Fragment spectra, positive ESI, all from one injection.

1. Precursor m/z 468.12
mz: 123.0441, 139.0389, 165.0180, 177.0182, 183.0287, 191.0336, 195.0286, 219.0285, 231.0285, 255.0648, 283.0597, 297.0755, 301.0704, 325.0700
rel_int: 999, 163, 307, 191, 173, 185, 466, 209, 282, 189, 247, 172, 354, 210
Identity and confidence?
Tentatively O=C1c2c(cc(O)c(C3OC(CO)C(O)C(O)C3O)c2O)OC(c2ccc(O)c(O)c2)C1O or a related isomer (C21H22O12, [M+H]+). What was isolated is the M+1 isotope of that ion. Estimated probability 0.54. Elutes at 1.0 min.

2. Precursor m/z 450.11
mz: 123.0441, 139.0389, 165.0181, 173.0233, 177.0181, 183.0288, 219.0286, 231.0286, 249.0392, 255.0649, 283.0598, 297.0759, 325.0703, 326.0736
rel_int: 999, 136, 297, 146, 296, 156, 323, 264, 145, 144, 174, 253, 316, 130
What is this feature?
Tentatively O=C1c2c(cc(O)c(C3OC(CO)C(O)C(O)C3O)c2O)OC(c2ccc(O)c(O)c2)C1O or a related isomer (C21H22O12, [M+H-H2O]+). What was isolated is the M+1 isotope of that ion. Estimated probability 0.59. Elutes at 1.1 min.

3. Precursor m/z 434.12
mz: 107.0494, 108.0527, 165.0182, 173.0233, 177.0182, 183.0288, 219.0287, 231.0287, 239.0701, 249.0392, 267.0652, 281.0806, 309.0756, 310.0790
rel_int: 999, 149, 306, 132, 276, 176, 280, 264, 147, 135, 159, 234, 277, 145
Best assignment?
Likely metal adduct ion. Estimated probability 0.59. Elutes at 1.3 min.

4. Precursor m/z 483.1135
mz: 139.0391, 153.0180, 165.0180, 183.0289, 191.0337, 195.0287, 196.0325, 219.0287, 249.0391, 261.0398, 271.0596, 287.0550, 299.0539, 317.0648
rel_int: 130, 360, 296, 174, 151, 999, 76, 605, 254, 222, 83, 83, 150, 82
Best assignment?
Small ions: 139.0391 C7H7O3+. Formula: undetermined. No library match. Elutes at 0.9 min.

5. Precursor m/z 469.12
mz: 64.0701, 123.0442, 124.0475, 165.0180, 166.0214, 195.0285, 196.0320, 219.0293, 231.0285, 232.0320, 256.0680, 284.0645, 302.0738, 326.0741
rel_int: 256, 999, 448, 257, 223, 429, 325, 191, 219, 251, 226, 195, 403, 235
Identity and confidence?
Small ions: 123.0442 C7H7O2+. Formula: undetermined. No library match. Elutes at 1.1 min.

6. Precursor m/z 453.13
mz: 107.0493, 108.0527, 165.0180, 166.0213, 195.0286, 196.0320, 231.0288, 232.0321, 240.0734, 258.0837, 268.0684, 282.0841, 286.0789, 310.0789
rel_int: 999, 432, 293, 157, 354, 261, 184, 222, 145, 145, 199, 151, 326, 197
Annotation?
Best ion formula, uncertain: C21H23O11+. What was isolated is the M+2 isotope of that ion. Elutes at 1.3 min.

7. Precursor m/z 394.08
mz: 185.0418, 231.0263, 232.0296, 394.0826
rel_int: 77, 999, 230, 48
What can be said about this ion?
Formula: undetermined. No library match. Elutes at 1.5 min.

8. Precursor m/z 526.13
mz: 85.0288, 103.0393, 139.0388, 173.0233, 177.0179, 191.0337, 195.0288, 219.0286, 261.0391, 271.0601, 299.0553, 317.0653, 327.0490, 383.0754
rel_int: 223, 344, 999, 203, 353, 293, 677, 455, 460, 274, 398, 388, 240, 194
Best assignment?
Small ions: 139.0388 C7H7O3+, 103.0393 C4H7O3+, 85.0288 C4H5O2+. Formula: undetermined. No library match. Elutes at 1.3 min.

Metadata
Organism or sample type: Euphorbiaceae
Mass spectrometer: Q-Exactive Plus
Preparation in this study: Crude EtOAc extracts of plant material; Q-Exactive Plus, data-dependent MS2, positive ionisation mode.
Material: plant crude extract
Extract: ethyl acetate
Method: Q-Exactive Plus, ddMS2, positive mode
Setting: New Caledonia
Data set: New Caledonian Euphorbiaceae part1
Keywords: euphorbiaceae, new-caledonia
